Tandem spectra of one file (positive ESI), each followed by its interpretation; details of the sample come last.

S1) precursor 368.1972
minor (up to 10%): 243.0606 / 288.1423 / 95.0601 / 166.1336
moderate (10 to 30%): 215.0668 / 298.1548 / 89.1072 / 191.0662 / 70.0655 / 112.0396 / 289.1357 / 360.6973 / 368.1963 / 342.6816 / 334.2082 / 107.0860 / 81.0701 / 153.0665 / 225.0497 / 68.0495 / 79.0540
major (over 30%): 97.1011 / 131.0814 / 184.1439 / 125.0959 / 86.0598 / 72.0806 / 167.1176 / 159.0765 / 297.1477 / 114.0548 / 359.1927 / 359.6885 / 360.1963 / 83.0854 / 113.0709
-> Precursor loses H2S to 334.2082. Low-mass fragments fit 131.0814 C5H11N2O2+, 114.0548 C5H8NO2+, 113.0709 C5H9N2O+, 112.0396 C5H6NO2+, 107.0860 C8H11+, 97.1011 C7H13+, 95.0601 C5H7N2+, 89.1072 C4H13N2+, 86.0598 C4H8NO+, 83.0854 C6H11+, 81.0701 C6H9+, 79.0540 C6H7+, 72.0806 C4H10N+, 70.0655 C4H8N+, 68.0495 C4H6N+. Commonly read as 70.0655 (proline immonium), though other structures fit. Tentative formulas, best first: C21H26N3O3+ (79% of fragment height). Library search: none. RT = 266 s

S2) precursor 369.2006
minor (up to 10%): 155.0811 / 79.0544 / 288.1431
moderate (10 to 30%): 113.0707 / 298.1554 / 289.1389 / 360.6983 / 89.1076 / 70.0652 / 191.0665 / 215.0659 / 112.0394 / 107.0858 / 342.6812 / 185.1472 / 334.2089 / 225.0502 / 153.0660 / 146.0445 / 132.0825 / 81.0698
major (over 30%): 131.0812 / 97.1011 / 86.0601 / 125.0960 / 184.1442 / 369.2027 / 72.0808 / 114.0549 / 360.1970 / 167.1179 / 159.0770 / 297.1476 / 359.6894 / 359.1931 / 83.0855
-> Low-mass fragments fit 131.0812 C5H11N2O2+, 114.0549 C5H8NO2+, 113.0707 C5H9N2O+, 112.0394 C5H6NO2+, 107.0858 C8H11+, 97.1011 C7H13+, 89.1076 C4H13N2+, 86.0601 C4H8NO+, 83.0855 C6H11+, 81.0698 C6H9+, 79.0544 C6H7+, 72.0808 C4H10N+, 70.0652 C4H8N+. Commonly read as 70.0652 (proline immonium), though other structures fit. Formula: undetermined. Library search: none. RT = 265 s

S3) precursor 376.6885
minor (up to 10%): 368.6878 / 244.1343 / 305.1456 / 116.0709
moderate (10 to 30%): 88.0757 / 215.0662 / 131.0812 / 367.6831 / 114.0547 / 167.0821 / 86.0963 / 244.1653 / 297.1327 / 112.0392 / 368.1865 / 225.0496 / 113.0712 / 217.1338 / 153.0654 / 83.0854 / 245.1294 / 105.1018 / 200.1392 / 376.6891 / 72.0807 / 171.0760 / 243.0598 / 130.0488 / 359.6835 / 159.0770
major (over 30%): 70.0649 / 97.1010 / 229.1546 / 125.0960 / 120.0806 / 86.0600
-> Low-mass fragments fit 171.0760 C7H11N2O3+, 131.0812 C5H11N2O2+, 120.0806 C8H10N+, 116.0709 C5H10NO2+, 114.0547 C5H8NO2+, 113.0712 C5H9N2O+, 112.0392 C5H6NO2+, 105.1018 C4H13N2O+, 97.1010 C7H13+, 88.0757 C4H10NO+, 86.0963 C5H12N+, 86.0600 C4H8NO+, 83.0854 C6H11+, 72.0807 C4H10N+, 70.0649 C4H8N+. Commonly read as 120.0806 (phenylalanine immonium), 86.0963 (leucine or isoleucine immonium), 70.0649 (proline immonium), though other structures fit. Formula: undetermined. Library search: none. RT = 268 s

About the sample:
Sample origin: Burkholderia cenocepacia
Instrument: impact II
This injection: strain: K56-2; genotype: hmgA mutant (pyomelanin-producing); extract: C18 SPE; method: positive mode, impact II; medium: M9 minimal medium
Dataset: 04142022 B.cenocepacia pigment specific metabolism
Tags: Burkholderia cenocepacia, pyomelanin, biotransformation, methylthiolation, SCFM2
